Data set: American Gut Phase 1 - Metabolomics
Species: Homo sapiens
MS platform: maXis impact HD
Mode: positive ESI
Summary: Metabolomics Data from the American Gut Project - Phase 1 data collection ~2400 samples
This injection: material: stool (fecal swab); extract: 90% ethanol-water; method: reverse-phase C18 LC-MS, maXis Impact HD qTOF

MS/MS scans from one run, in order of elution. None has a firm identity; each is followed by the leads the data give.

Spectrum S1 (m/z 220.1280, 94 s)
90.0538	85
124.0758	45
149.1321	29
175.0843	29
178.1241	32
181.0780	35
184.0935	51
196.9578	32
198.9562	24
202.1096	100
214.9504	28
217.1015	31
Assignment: Low-mass fragments fit 149.1321 C11H17+.

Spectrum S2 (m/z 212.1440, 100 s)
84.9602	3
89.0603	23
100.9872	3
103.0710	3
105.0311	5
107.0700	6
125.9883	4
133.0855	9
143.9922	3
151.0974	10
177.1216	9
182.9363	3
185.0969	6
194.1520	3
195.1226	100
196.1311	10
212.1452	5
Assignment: Unknown.

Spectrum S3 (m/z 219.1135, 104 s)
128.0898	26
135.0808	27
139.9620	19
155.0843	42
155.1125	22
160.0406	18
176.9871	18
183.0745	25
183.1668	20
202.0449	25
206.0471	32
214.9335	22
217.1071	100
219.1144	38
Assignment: Neutral losses: C3H9N to 160.0406. Low-mass fragments fit 135.0808 C9H11O+.

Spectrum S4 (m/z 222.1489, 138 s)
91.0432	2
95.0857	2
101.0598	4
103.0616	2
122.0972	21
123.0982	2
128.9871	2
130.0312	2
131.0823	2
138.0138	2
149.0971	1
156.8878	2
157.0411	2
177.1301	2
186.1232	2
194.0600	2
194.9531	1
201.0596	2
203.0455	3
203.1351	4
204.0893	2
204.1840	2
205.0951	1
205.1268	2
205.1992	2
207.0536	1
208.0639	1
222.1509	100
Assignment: Low-mass fragments fit 101.0598 C5H9O2+, 95.0857 C7H11+.

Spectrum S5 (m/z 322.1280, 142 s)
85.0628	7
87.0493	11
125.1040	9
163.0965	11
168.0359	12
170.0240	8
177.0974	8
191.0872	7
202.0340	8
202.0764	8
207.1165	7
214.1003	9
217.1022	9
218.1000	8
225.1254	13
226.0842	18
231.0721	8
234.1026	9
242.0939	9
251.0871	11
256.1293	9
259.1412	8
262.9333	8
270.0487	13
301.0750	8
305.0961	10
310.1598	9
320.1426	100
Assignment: Ion formula probably C17H16N5O2+. A better scan would help confirm this.

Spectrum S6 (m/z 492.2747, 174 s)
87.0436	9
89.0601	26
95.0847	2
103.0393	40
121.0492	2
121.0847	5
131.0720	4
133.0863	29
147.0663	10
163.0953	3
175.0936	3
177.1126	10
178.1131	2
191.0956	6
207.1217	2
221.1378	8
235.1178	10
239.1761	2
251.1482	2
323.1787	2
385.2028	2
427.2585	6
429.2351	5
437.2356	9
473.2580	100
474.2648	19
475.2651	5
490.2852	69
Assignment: Neutral losses: H2O to 474.2648. Low-mass fragments fit 103.0393 C4H7O3+, 89.0601 C4H9O2+, 87.0436 C4H7O2+. Often a marker: 89.0601 (polyethylene glycol unit); isomers are possible.

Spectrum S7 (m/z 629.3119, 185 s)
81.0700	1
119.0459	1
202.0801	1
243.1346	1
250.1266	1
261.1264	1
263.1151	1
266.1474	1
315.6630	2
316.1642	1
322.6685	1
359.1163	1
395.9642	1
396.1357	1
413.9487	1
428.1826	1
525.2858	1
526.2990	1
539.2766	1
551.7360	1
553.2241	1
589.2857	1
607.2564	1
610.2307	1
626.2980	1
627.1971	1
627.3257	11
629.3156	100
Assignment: Low-mass fragments fit 81.0700 C6H9+.

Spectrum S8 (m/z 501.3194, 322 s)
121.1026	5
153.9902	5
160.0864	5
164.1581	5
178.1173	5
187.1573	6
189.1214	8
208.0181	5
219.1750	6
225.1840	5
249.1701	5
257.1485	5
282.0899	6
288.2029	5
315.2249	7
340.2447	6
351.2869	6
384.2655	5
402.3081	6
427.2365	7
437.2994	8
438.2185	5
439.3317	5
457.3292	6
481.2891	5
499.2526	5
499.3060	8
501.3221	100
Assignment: Ion formula probably C30H45O6+. A better scan would help confirm this.

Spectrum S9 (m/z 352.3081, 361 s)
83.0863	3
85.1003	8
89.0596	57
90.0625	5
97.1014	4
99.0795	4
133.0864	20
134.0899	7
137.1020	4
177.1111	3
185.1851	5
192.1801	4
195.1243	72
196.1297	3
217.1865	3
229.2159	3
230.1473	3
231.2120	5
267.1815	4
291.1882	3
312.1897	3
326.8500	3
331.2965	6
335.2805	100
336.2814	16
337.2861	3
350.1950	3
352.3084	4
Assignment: Ion C18H42NO5+, likely [M+NH4]+ of C18H38O5; structure open. Likely class: Organooxygen compounds. A better scan would help confirm this.
Peaks: 85.1003: C6H13+ | 97.1014: C7H13+ | 335.2805: C18H39O5+ | 352.3084: C18H42NO5+ precursor
Ranked candidates for C18H38O5 [M+NH4]+: 2-[2-[2-(2-decoxyethoxy)ethoxy]ethoxy]ethanol, CCCCCCCCCCOCCOCCOCCOCCO 40% | 2-[2-[2-[2-(2-methylnonoxy)ethoxy]ethoxy]ethoxy]ethanol, CCCCCCCC(C)COCCOCCOCCOCCO 5% | 2-[2-[2-[2-(8-methylnonoxy)ethoxy]ethoxy]ethoxy]ethanol, CC(C)CCCCCCCOCCOCCOCCOCCO 5% | 2-[2-[2-[2-(2-propylheptoxy)ethoxy]ethoxy]ethoxy]ethanol, CCCCCC(CCC)COCCOCCOCCOCCO 3% | not listed 47%

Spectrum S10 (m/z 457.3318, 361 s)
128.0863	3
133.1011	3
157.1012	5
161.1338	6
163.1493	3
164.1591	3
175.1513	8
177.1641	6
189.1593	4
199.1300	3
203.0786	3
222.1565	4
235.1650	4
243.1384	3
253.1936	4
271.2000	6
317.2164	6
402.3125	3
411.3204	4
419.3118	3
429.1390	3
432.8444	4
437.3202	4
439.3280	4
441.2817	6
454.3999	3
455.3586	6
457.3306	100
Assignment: Ion formula probably C29H45O4+.

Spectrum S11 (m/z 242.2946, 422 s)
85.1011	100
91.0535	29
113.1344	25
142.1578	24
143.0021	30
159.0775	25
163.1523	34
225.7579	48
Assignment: No confident match or formula.

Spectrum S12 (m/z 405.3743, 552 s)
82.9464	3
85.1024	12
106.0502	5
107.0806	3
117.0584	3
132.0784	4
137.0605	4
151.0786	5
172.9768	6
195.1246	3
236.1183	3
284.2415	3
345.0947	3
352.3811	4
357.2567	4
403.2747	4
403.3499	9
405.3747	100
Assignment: Low-mass fragments fit 107.0806 C3H11N2O2+, 106.0502 C3H8NO3+.
